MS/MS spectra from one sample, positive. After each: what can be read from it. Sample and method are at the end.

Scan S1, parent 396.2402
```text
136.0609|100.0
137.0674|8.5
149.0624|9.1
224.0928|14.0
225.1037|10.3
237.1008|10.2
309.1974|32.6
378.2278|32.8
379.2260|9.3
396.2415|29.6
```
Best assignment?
Mass differences fit H2O to 378.2278. Eluted at 6.0 min.

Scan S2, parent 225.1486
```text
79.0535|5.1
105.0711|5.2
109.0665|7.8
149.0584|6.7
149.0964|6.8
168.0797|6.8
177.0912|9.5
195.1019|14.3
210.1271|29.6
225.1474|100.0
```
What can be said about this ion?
Best ion formula, uncertain: C13H21O3+. This spectrum alone may not be enough to confirm it. Eluted at 5.5 min.

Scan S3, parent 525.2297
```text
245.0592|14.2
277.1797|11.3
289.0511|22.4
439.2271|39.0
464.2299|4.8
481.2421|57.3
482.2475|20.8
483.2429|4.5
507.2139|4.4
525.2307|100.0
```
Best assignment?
Best ion formula, uncertain: C24H38NaO11+. This spectrum alone may not be enough to confirm it. Eluted at 4.8 min.
Assigned peaks: 245.0592: C17H9O2+; 277.1797: C17H25O3+; 481.2421: C23H38NaO9+ (CO2 lost); 525.2307: precursor

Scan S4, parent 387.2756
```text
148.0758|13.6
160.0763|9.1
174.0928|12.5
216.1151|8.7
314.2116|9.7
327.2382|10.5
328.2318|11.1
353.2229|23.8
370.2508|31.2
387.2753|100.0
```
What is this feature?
No confident match or formula. Eluted at 5.5 min.

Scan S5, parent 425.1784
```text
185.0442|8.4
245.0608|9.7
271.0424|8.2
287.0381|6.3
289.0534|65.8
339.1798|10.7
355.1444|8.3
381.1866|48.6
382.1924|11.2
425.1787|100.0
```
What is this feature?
[M+Na]+ of C19H30O9; a weak lead is C=CC(C)(CCC=C(C)C)OC1OC(COC(=O)CC(=O)O)C(O)C(O)C1O or something close to it. Eluted at 5.1 min.
Assigned peaks: 185.0442: C8H9O5+; 271.0424: C9H12NaO8+; 289.0534: C9H14NaO9+; 339.1798: C18H27O6+ (CH3NaO3 lost); 381.1866: C18H30NaO7+ (CO2 lost); 425.1787: precursor
Structure candidates for C19H30O9 [M+Na]+, most likely first: C=CC(C)(CCC=C(C)C)OC1OC(COC(=O)CC(=O)O)C(O)C(O)C1O: 40%; CC(C)=CCCC(C)=CCOC1OC(COC(=O)CC(=O)O)C(O)C(O)C1O: 19%; something else: 41%

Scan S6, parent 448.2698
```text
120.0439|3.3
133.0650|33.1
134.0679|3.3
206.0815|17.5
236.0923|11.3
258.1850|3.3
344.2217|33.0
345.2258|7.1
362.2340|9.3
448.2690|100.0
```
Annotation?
Best ion formula, uncertain: C25H38NO6+. Eluted at 5.5 min.
Assigned peaks: 120.0439: C7H6NO+; 133.0650: C9H9O+; 206.0815: C11H12NO3+; 236.0923: C12H14NO4+; 258.1850: C17H24NO+; 344.2217: C21H30NO3+; 448.2690: precursor

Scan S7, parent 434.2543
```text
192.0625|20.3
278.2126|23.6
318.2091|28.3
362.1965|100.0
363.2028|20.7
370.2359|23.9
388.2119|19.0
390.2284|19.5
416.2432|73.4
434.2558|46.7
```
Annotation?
Best ion formula, uncertain: C24H36NO6+. Eluted at 5.6 min.
Assigned peaks: 362.1965: C20H28NO5+ (C4H8O lost); 370.2359: C23H32NO3+ (CH2O2 + H2O lost); 388.2119: C22H30NO5+ (C2H6O lost); 390.2284: C22H32NO5+ (C2H4O lost); 416.2432: C24H34NO5+ (H2O lost); 434.2558: precursor

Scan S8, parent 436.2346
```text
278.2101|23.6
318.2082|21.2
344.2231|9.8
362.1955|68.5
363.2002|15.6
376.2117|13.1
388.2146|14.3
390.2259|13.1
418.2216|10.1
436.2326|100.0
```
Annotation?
Best ion formula, uncertain: C23H34NO7+. This scan alone may not settle the call. Eluted at 5.6 min.
Assigned peaks: 278.2101: C17H28NO2+; 344.2231: C21H30NO3+ (C2H4O4 lost); 362.1955: C20H28NO5+ (C3H6O2 lost); 376.2117: C21H30NO5+ (C2H4O2 lost); 390.2259: C22H32NO5+ (CH2O2 lost); 418.2216: C23H32NO6+ (H2O lost); 436.2326: precursor

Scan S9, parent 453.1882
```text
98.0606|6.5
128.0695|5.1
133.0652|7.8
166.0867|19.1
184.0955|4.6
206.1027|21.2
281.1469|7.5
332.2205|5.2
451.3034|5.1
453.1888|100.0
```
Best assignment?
The ion is C24H30NaO7+. This ion alone may not settle the call. Eluted at 6.0 min.

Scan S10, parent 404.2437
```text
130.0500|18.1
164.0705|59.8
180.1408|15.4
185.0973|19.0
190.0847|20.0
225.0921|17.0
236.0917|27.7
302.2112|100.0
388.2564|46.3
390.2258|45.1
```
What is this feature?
Best ion formula, uncertain: C23H34NO5+. Eluted at 5.5 min.
Assigned peaks: 130.0500: C5H8NO3+; 164.0705: C9H10NO2+; 236.0917: C12H14NO4+; 302.2112: C19H28NO2+; 390.2258: C22H32NO5+ (CH2 lost)

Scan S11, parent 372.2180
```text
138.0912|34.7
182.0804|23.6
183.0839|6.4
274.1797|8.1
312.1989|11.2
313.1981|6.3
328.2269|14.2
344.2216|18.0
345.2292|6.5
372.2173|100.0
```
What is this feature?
Best ion formula, uncertain: C22H30NO4+. Eluted at 6.1 min.
Assigned peaks: 138.0912: C8H12NO+; 182.0804: C9H12NO3+; 274.1797: C17H24NO2+ (C5H6O2 lost); 328.2269: C21H30NO2+ (CO2 lost); 344.2216: C21H30NO3+ (CO lost); 372.2173: precursor

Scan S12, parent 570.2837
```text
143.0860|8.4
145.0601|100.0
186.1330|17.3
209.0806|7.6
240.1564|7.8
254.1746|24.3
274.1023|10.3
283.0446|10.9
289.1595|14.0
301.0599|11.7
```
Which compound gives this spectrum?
By mass alone: 145.0601 C5H9N2O3+, 143.0860 C11H11+. Eluted at 5.3 min.

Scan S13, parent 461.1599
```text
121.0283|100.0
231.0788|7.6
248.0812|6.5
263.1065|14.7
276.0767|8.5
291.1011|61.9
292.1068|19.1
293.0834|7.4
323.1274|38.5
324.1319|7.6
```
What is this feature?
Likely formula C27H24O7 ([M+H]+, ion C27H25O7+). Eluted at 5.6 min.
Assigned peaks: 121.0283: C7H5O2+; 263.1065: C18H15O2+; 291.1011: C19H15O3+; 323.1274: C20H19O4+

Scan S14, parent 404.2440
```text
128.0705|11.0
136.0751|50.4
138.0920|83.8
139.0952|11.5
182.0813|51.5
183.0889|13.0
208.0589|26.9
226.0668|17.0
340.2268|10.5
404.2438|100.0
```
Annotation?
Best ion formula, uncertain: C23H34NO5+. Eluted at 6.1 min.
Assigned peaks: 128.0705: C6H10NO2+; 136.0751: C8H10NO+; 138.0920: C8H12NO+; 182.0813: C9H12NO3+; 183.0889: C9H13NO3+•; 340.2268: C22H30NO2+ (CH2O2 + H2O lost); 404.2438: precursor

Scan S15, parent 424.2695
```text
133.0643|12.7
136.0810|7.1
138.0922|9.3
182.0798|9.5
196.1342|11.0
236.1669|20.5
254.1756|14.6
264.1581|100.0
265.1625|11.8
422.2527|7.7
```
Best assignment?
Best ion formula, uncertain: C23H38NO6+. Eluted at 5.9 min.
Assigned peaks: 133.0643: C9H9O+; 254.1756: C14H24NO3+; 264.1581: C15H22NO3+

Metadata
Source given for the study: food metagenome
MS platform: maXis
Study design: Untargeted LC-MS/MS metabolomics of non-fermented liquid foods and beverages such as sauces, juices, milks and sodas, from the Global FoodOmics project. Samples are ethanol extracts of diverse food items, with blanks and a standard mix as controls.
Method: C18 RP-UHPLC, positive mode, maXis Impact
Extract: ethanol
Material: Carrot_juice
Data set: GFOP - Food - Plate8 normalLQ
Tags: Global FoodOmics, GFOP, food, beverage, liquid, metabolome
